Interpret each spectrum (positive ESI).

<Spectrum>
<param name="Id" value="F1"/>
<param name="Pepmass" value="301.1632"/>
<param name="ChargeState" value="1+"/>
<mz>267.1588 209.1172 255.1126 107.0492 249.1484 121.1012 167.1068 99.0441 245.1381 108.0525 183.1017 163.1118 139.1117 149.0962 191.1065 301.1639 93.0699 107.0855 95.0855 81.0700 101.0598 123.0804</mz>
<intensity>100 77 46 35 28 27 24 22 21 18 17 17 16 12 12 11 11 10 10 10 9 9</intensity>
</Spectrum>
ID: Ion formula C15H25O6+; adduct and structure open. Estimated probability 0.93. Retention time: 137 s.
Fragment ions: 81.0700 C6H9+ | 93.0699 C7H9+ | 95.0855 C7H11+ | 99.0441 C5H7O2+ | 101.0598 C5H9O2+ | 107.0492 C7H7O+ loss of C8H18O5 | 107.0855 C8H11+ loss of C7H14O6 | 121.1012 C9H13+ loss of C6H12O6 | 123.0804 C8H11O+ loss of C7H14O5 | 139.1117 C9H15O+ loss of C6H10O5 | 149.0962 C10H13O+ loss of C5H12O5 | 163.1118 C11H15O+ loss of C4H10O5 | 167.1068 C10H15O2+ loss of C5H10O4 | 183.1017 C10H15O3+ loss of C5H10O3 | 191.1065 C12H15O2+ loss of C3H10O4 | 209.1172 C12H17O3+ loss of C3H8O3 | 245.1381 C12H21O5+ loss of C3H4O | 301.1639 precursor

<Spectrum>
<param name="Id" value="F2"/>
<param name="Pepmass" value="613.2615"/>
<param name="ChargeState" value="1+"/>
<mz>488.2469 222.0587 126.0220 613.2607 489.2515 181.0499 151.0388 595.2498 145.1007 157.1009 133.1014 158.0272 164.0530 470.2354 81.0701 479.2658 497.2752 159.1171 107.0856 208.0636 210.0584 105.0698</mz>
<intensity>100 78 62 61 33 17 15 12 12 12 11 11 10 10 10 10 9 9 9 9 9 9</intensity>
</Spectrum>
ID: Neutral losses: H2O to 595.2498. By mass alone: 159.1171 C12H15+, 157.1009 C12H13+, 145.1007 C11H13+, 133.1014 C10H13+, 107.0856 C8H11+, 105.0698 C8H9+, 81.0701 C6H9+. Retention time: 136 s.

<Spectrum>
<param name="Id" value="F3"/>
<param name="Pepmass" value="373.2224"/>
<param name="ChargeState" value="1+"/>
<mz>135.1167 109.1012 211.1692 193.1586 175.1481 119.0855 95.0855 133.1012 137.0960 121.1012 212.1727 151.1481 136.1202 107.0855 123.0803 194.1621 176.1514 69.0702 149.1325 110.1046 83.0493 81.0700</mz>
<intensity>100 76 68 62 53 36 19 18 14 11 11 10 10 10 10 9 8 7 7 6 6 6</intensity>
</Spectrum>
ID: Likely formula C19H32O7 ([M+H]+, ion C19H33O7+). Estimated probability 0.98. Retention time: 137 s.
Ranked candidates for C19H32O7 [M+H]+: CC1=CC(=O)CC(C)(C)C1CCC(C)OC1OC(CO)C(O)C(O)C1O 0.12 | other 0.88
Fragment ions: 69.0702 C5H9+ | 81.0700 C6H9+ | 83.0493 C5H7O+ | 95.0855 C7H11+ | 107.0855 C8H11+ | 109.1012 C8H13+ | 119.0855 C9H11+ | 121.1012 C9H13+ | 123.0803 C8H11O+ | 133.1012 C10H13+ | 135.1167 C10H15+ | 137.0960 C9H13O+ | 149.1325 C11H17+ | 151.1481 C11H19+ | 175.1481 C13H19+ loss of C6H14O7 | 193.1586 C13H21O+ loss of C6H12O6 | 211.1692 C13H23O2+ loss of C6H10O5

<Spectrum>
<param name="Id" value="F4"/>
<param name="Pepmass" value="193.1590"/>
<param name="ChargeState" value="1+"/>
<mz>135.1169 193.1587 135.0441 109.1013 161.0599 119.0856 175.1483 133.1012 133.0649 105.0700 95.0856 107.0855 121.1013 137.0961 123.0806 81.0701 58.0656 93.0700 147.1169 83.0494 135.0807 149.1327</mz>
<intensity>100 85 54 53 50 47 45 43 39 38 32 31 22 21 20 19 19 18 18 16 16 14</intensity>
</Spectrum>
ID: Likely formula C13H20O ([M+H]+, ion C13H21O+). Estimated probability 0.85. Retention time: 138 s.
Ranked candidates for C13H20O [M+H]+: Ionone, CC(=O)C=CC1C(C)=CCCC1(C)C 0.26 | pseudoionone, CC(=O)C=CC=C(C)CCC=C(C)C 0.08 | other 0.66
Fragment ions: 81.0701 C6H9+ loss of C7H12O | 83.0494 C5H7O+ loss of C8H14 | 93.0700 C7H9+ loss of C6H12O | 95.0856 C7H11+ loss of C6H10O | 105.0700 C8H9+ loss of C5H12O | 107.0855 C8H11+ loss of C5H10O | 109.1013 C8H13+ loss of C5H8O | 119.0856 C9H11+ loss of C4H10O | 121.1013 C9H13+ loss of C4H8O | 123.0806 C8H11O+ loss of C5H10 | 133.1012 C10H13+ loss of C3H8O | 135.0807 C9H11O+ loss of C4H10 | 135.1169 C10H15+ loss of C3H6O | 137.0961 C9H13O+ loss of C4H8 | 147.1169 C11H15+ loss of C2H6O | 149.1327 C11H17+ loss of C2H4O | 175.1483 C13H19+ loss of H2O | 193.1587 precursor

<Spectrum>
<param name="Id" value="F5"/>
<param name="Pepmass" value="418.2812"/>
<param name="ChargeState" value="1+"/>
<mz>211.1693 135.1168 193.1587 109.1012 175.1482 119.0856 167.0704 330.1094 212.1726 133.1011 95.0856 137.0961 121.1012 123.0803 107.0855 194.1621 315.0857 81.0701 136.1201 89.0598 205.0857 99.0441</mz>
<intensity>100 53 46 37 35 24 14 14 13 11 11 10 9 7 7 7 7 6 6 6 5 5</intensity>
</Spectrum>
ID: Likely formula C21H36O7 ([M+NH4]+, ion C21H40NO7+). Estimated probability 0.88. Retention time: 138 s.
Fragment ions: 81.0701 C6H9+ | 89.0598 C4H9O2+ | 95.0856 C7H11+ | 99.0441 C5H7O2+ | 107.0855 C8H11+ | 109.1012 C8H13+ | 119.0856 C9H11+ | 121.1012 C9H13+ | 123.0803 C8H11O+ | 133.1011 C10H13+ | 135.1168 C10H15+ | 137.0961 C9H13O+ | 167.0704 C9H11O3+ | 175.1482 C13H19+ | 193.1587 C13H21O+ | 205.0857 C12H13O3+ | 211.1693 C13H23O2+

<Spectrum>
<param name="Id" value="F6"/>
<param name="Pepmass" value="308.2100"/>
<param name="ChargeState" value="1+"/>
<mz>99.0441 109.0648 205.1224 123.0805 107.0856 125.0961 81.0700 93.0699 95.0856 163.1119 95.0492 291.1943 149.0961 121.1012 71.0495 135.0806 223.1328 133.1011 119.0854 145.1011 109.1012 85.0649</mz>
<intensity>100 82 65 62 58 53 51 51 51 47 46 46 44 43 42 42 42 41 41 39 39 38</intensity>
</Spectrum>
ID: By mass alone: 145.1011 C11H13+, 133.1011 C10H13+, 121.1012 C9H13+, 119.0854 C9H11+, 109.1012 C8H13+, 107.0856 C8H11+, 95.0856 C7H11+, 93.0699 C7H9+, 81.0700 C6H9+. Retention time: 135 s.

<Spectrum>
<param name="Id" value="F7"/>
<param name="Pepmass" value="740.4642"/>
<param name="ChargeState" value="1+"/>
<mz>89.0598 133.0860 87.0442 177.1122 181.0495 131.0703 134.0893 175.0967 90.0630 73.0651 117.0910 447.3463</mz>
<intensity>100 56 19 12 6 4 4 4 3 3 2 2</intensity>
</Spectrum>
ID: Likely HO-PEG16-OH, OCCOCCOCCOCCOCCOCCOCCOCCOCCOCCOCCOCCOCCOCCOCCOCCO (C32H66O17, [M+NH4]+). Estimated probability 0.84. Retention time: 136 s.
Ranked candidates for C32H66O17 [M+NH4]+: HO-PEG16-OH, OCCOCCOCCOCCOCCOCCOCCOCCOCCOCCOCCOCCOCCOCCOCCOCCO 0.84 | other 0.16
Fragment ions: 87.0442 C4H7O2+ | 89.0598 C4H9O2+ (*CCOCCO) | 131.0703 C6H11O3+ | 133.0860 C6H13O3+ (*CCOCCOCCO) | 177.1122 C8H17O4+ (*CCOCCOCCOCCO) | 181.0495 C9H9O4+

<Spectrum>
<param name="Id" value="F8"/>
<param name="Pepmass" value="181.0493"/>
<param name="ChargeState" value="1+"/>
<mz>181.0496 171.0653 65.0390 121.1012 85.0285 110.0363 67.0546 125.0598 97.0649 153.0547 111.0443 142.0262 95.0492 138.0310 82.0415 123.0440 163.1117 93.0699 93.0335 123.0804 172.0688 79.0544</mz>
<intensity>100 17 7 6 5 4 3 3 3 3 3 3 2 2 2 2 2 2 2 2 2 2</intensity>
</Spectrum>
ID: [M+H-H2O]+ of C9H10O5; best candidate, uncertain: Syringic acid, COc1cc(C(=O)O)cc(OC)c1O. Estimated probability 0.56. Retention time: 143 s.
Ranked candidates for C9H10O5 [M+H-H2O]+: Syringic acid, COc1cc(C(=O)O)cc(OC)c1O 0.56 | 3-Hydroxy-4,5-dimethoxybenzoic acid, COc1cc(C(=O)O)cc(O)c1OC 0.05 | other 0.39
Fragment ions: 65.0390 C5H5+ loss of C4H4O4 | 67.0546 C5H7+ loss of C4H2O4 | 79.0544 C6H7+ loss of C3H2O4 | 85.0285 C4H5O2+ loss of C5H4O2 | 93.0335 C6H5O+ loss of C3H4O3 | 93.0699 C7H9+ loss of C2O4 | 95.0492 C6H7O+ loss of C3H2O3 | 97.0649 C6H9O+ loss of C3O3 | 110.0363 C6H6O2+• | 111.0443 C6H7O2+ loss of C3H2O2 | 123.0440 C7H7O2+ loss of C2H2O2 | 125.0598 C7H9O2+ loss of C2O2 | 138.0310 C7H6O3+• | 142.0262 C6H6O4+• | 153.0547 C8H9O3+ loss of CO | 181.0496 precursor

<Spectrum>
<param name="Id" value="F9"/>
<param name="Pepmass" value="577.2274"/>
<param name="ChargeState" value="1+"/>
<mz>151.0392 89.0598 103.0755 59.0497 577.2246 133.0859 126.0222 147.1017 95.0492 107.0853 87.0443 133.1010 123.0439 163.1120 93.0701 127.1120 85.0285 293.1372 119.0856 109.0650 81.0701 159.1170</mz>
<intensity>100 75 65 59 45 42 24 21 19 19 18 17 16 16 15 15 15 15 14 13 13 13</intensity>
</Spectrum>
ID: Likely formula C27H38O12 ([M+Na]+, ion C27H38NaO12+). A better scan would help confirm this. Estimated probability 0.90. Retention time: 134 s.
Ranked candidates for C27H38O12 [M+Na]+: Ssioriside, COc1cc(CC(CO)C(COC2OCC(O)C(O)C2O)Cc2cc(OC)c(O)c(OC)c2)cc(OC)c1O 0.31 | other 0.69
Fragment ions: 59.0497 C3H7O+ | 81.0701 C6H9+ | 85.0285 C4H5O2+ | 87.0443 C4H7O2+ | 89.0598 C4H9O2+ | 93.0701 C7H9+ | 95.0492 C6H7O+ | 103.0755 C5H11O2+ | 107.0853 C8H11+ | 109.0650 C7H9O+ | 119.0856 C9H11+ | 123.0439 C7H7O2+ | 127.1120 C8H15O+ | 133.0859 C6H13O3+ | 133.1010 C10H13+ | 147.1017 C7H15O3+ | 151.0392 C8H7O3+ | 159.1170 C12H15+ | 163.1120 C11H15O+ | 577.2246 precursor

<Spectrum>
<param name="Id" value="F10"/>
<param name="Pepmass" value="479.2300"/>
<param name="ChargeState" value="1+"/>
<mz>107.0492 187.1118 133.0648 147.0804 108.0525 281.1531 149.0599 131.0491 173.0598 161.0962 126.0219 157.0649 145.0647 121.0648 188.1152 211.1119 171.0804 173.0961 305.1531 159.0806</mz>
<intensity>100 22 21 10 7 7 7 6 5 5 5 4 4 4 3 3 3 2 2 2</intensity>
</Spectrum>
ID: Tentatively OCC1OC(OC(CCc2ccc(O)cc2)CC(O)CCc2ccc(O)cc2)C(O)C(O)C1O or a related isomer (C25H34O9, [M+H]+). Estimated probability 0.59. Retention time: 139 s.
Ranked candidates for C25H34O9 [M+H]+: OCC1OC(OC(CCc2ccc(O)cc2)CC(O)CCc2ccc(O)cc2)C(O)C(O)C1O 0.59 | OCC1OC(OC(CCCCc2ccc(O)c(O)c2)CCc2ccc(O)cc2)C(O)C(O)C1O 0.05 | other 0.36
Fragment ions: 107.0492 C7H7O+ | 121.0648 C8H9O+ | 131.0491 C9H7O+ | 133.0648 C9H9O+ | 145.0647 C10H9O+ | 147.0804 C10H11O+ | 149.0599 C9H9O2+ | 157.0649 C11H9O+ | 161.0962 C11H13O+ | 173.0598 C11H9O2+ | 187.1118 C13H15O+ | 281.1531 C19H21O2+ loss of C6H14O7

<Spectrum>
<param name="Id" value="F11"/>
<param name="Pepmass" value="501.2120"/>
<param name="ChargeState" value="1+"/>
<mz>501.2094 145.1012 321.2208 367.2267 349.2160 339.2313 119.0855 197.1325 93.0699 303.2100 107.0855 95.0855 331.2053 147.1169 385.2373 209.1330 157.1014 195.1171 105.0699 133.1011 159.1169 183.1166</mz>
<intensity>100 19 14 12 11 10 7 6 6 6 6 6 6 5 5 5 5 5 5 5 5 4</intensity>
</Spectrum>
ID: Best ion formula, uncertain: C25H34NaO9+. A better scan would help confirm this. Estimated probability 0.77. Retention time: 138 s.
Fragment ions: 93.0699 C7H9+ | 95.0855 C7H11+ | 105.0699 C8H9+ | 107.0855 C8H11+ | 119.0855 C9H11+ | 133.1011 C10H13+ | 145.1012 C11H13+ | 147.1169 C11H15+ | 157.1014 C12H13+ | 159.1169 C12H15+ | 183.1166 C14H15+ | 195.1171 C15H15+ | 197.1325 C15H17+ | 209.1330 C16H17+ | 501.2094 precursor

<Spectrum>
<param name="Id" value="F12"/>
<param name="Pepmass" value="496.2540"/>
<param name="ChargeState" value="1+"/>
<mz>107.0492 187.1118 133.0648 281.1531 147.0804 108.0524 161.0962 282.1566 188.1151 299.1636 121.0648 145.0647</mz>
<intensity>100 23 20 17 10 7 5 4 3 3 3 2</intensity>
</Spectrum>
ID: Tentatively OCC1OC(OC(CCc2ccc(O)cc2)CC(O)CCc2ccc(O)cc2)C(O)C(O)C1O or a related isomer (C25H34O9, [M+NH4]+). Estimated probability 0.52. Retention time: 139 s.
Ranked candidates for C25H34O9 [M+NH4]+: OCC1OC(OC(CCc2ccc(O)cc2)CC(O)CCc2ccc(O)cc2)C(O)C(O)C1O 0.52 | OCC1OC(OC(CCc2ccc(O)cc2)C(O)CCCc2ccc(O)cc2)C(O)C(O)C1O 0.06 | other 0.42
Fragment ions: 107.0492 C7H7O+ | 133.0648 C9H9O+ | 147.0804 C10H11O+ | 161.0962 C11H13O+ | 187.1118 C13H15O+

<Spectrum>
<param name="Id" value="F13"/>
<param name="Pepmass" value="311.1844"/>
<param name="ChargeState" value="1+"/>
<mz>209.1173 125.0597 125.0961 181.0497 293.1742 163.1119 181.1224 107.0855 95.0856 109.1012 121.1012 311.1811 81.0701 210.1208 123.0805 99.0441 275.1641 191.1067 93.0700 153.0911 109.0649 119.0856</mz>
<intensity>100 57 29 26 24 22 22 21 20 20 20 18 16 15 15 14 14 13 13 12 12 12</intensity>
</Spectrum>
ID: Likely formula C17H26O5 ([M+H]+, ion C17H27O5+). A better scan would help confirm this. Estimated probability 0.70. Retention time: 142 s.
Fragment ions: 81.0701 C6H9+ | 93.0700 C7H9+ | 95.0856 C7H11+ | 99.0441 C5H7O2+ | 107.0855 C8H11+ | 109.0649 C7H9O+ | 109.1012 C8H13+ | 119.0856 C9H11+ loss of C8H16O5 | 121.1012 C9H13+ loss of C8H14O5 | 123.0805 C8H11O+ loss of C9H16O4 | 125.0597 C7H9O2+ loss of C10H18O3 | 125.0961 C8H13O+ loss of C9H14O4 | 153.0911 C9H13O2+ loss of C8H14O3 | 163.1119 C11H15O+ loss of C6H12O4 | 181.0497 C9H9O4+ loss of C8H18O | 181.1224 C11H17O2+ loss of C6H10O3 | 191.1067 C12H15O2+ loss of C5H12O3 | 209.1173 C12H17O3+ loss of C5H10O2 | 275.1641 C17H23O3+ loss of 2 H2O | 293.1742 C17H25O4+ loss of H2O

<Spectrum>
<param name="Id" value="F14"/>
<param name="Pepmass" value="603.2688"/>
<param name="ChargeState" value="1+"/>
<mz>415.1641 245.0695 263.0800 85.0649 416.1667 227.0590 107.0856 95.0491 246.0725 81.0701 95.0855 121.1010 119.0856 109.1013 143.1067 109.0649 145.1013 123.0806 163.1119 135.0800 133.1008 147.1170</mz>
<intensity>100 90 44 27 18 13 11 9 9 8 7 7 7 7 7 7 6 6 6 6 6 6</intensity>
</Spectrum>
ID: By mass alone: 147.1170 C11H15+, 145.1013 C11H13+, 133.1008 C10H13+, 121.1010 C9H13+, 119.0856 C9H11+, 109.1013 C8H13+, 107.0856 C8H11+, 95.0855 C7H11+, 81.0701 C6H9+. Retention time: 141 s.

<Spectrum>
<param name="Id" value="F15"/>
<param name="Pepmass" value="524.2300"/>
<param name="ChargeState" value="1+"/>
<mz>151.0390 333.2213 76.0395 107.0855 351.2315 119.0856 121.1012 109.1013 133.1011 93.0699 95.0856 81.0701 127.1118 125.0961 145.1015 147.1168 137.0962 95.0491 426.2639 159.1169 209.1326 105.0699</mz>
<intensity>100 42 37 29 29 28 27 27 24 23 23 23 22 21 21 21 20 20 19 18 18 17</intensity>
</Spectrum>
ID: By mass alone: 159.1169 C12H15+, 147.1168 C11H15+, 145.1015 C11H13+, 133.1011 C10H13+, 121.1012 C9H13+, 119.0856 C9H11+, 109.1013 C8H13+, 107.0855 C8H11+, 105.0699 C8H9+, 95.0856 C7H11+, 93.0699 C7H9+, 81.0701 C6H9+, 76.0395 C2H6NO2+. Ranked ion formulas (unconfirmed): C26H38NO8S+ 0.19. Retention time: 134 s.

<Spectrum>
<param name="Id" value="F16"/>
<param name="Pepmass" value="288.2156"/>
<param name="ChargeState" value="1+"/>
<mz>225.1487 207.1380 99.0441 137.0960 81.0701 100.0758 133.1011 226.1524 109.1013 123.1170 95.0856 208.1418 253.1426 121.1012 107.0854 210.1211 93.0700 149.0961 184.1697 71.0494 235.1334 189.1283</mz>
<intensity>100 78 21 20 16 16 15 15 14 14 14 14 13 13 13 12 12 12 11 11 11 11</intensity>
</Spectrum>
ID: Likely formula C15H26O4 ([M+NH4]+, ion C15H30NO4+). Estimated probability 0.80. Retention time: 142 s.
Fragment ions: 71.0494 C4H7O+ | 81.0701 C6H9+ | 93.0700 C7H9+ loss of C8H21NO4 | 95.0856 C7H11+ loss of C8H19NO4 | 99.0441 C5H7O2+ loss of C10H23NO2 | 107.0854 C8H11+ loss of C7H19NO4 | 109.1013 C8H13+ loss of C7H17NO4 | 121.1012 C9H13+ loss of C6H17NO4 | 123.1170 C9H15+ loss of C6H15NO4 | 133.1011 C10H13+ loss of C5H17NO4 | 137.0960 C9H13O+ loss of C6H17NO3 | 149.0961 C10H13O+ loss of C5H17NO3 | 184.1697 C11H22NO+ loss of C4H8O3 | 189.1283 C13H17O+ loss of C2H13NO3 | 207.1380 C13H19O2+ loss of C2H11NO2 | 225.1487 C13H21O3+ loss of C2H9NO

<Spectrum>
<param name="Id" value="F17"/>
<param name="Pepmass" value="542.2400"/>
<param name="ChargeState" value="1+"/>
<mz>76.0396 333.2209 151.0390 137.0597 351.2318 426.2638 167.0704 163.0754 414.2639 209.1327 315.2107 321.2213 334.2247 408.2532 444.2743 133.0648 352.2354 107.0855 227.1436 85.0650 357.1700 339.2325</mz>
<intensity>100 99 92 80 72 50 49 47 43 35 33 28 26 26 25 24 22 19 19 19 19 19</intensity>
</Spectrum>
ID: By mass alone: 107.0855 C8H11+, 76.0396 C2H6NO2+. Ranked ion formulas (unconfirmed): C26H40NO9S+ 0.45; C29H36NO9+ 0.12; C24H41NNaO9S+ 0.09. Retention time: 134 s.

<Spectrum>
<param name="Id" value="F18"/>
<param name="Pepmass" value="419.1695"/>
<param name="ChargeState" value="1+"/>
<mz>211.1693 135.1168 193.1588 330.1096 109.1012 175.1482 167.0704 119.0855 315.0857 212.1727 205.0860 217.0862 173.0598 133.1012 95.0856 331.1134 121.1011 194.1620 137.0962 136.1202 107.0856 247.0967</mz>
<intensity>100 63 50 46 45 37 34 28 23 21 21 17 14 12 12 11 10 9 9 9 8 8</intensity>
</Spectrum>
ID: Ion formula C22H27O8+; adduct and structure open. Estimated probability 0.99. Retention time: 136 s.
Fragment ions: 95.0856 C7H11+ | 107.0856 C8H11+ | 109.1012 C8H13+ | 119.0855 C9H11+ | 121.1011 C9H13+ | 133.1012 C10H13+ | 135.1168 C10H15+ | 137.0962 C9H13O+ | 167.0704 C9H11O3+ | 173.0598 C11H9O2+ | 175.1482 C13H19+ | 193.1588 C13H21O+ | 205.0860 C12H13O3+ | 217.0862 C13H13O3+ | 247.0967 C14H15O4+ loss of C8H12O4 | 315.0857 C17H15O6+ loss of C5H12O2 | 330.1096 C18H18O6+•

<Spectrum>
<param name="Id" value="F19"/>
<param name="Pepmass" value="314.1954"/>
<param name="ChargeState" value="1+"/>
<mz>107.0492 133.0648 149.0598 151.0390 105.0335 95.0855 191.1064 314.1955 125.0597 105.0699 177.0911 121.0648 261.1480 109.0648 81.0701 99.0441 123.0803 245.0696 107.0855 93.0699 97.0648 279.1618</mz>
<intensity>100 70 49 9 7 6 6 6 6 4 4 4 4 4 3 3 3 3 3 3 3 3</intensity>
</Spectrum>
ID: Likely formula C16H24O5 ([M+NH4]+, ion C16H28NO5+). Estimated probability 0.78. Retention time: 140 s.
Fragment ions: 95.0855 C7H11+ | 105.0335 C7H5O+ | 105.0699 C8H9+ | 107.0492 C7H7O+ | 125.0597 C7H9O2+ loss of C9H19NO3 | 133.0648 C9H9O+ loss of C7H19NO4 | 149.0598 C9H9O2+ loss of C7H19NO3 | 151.0390 C8H7O3+ loss of C8H21NO2 | 314.1955 precursor

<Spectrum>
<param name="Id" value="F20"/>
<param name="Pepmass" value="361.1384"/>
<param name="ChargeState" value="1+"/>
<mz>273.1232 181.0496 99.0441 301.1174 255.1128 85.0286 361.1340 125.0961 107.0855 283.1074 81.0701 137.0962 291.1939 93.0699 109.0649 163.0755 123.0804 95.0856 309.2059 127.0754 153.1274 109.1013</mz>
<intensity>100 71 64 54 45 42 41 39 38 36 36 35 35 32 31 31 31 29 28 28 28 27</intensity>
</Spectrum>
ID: Likely formula C18H20N2O6 ([M+H]+, ion C18H21N2O6+). A better scan would help confirm this. Estimated probability 0.73. Retention time: 141 s.
Fragment ions: 81.0701 C6H9+ | 85.0286 C4H5O2+ | 93.0699 C7H9+ | 95.0856 C7H11+ | 99.0441 C5H7O2+ | 107.0855 C8H11+ | 109.0649 C7H9O+ | 109.1013 C8H13+ | 123.0804 C8H11O+ | 125.0961 C8H13O+ | 127.0754 C7H11O2+ | 137.0962 C9H13O+ | 153.1274 C10H17O+ | 163.0755 C10H11O2+ loss of C8H10N2O4 | 181.0496 C9H9O4+ loss of C9H12N2O2 | 255.1128 C15H15N2O2+ loss of C3H6O4 | 273.1232 C15H17N2O3+ loss of C3H4O3 | 283.1074 C16H15N2O3+ loss of C2H6O3 | 301.1174 C16H17N2O4+ loss of C2H4O2

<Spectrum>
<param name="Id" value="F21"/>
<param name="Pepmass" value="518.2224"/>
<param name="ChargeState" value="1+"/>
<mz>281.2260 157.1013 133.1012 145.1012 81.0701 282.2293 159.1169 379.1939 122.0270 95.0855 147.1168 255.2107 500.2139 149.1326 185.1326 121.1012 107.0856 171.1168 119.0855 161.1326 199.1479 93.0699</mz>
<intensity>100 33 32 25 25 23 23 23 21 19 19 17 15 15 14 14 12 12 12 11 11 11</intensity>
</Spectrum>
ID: Best ion formula, uncertain: C24H40NO7S2+. Estimated probability 0.50. Retention time: 142 s.
Fragment ions: 81.0701 C6H9+ | 93.0699 C7H9+ | 95.0855 C7H11+ | 107.0856 C8H11+ | 119.0855 C9H11+ | 121.1012 C9H13+ | 122.0270 C3H8NO2S+ | 133.1012 C10H13+ | 145.1012 C11H13+ | 147.1168 C11H15+ | 149.1326 C11H17+ | 157.1013 C12H13+ | 159.1169 C12H15+ | 161.1326 C12H17+ | 171.1168 C13H15+ | 185.1326 C14H17+ | 199.1479 C15H19+ | 255.2107 C19H27+ | 281.2260 C21H29+ | 379.1939 C21H31O4S+ loss of C3H9NO3S | 500.2139 C24H38NO6S2+ loss of H2O

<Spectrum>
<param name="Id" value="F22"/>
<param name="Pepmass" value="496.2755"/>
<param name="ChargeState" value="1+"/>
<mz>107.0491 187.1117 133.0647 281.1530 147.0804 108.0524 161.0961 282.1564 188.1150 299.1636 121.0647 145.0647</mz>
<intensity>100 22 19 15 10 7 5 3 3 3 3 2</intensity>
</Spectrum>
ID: Best ion formula, uncertain: C26H42NO6S+. A better scan would help confirm this. Estimated probability 0.60. Retention time: 137 s.
Fragment ions: 107.0491 C7H7O+ | 133.0647 C9H9O+ | 147.0804 C10H11O+ | 161.0961 C11H13O+ | 187.1117 C13H15O+

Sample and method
Species: Homo sapiens
Mass spectrometer: Q Exactive
Study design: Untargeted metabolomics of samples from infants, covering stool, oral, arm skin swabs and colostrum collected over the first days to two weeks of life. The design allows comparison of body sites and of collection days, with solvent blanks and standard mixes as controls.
Sample metadata: time: day 1; extract: ethanol-water (9:1); material: feces; method: C18 reverse phase, positive ESI, Q Exactive
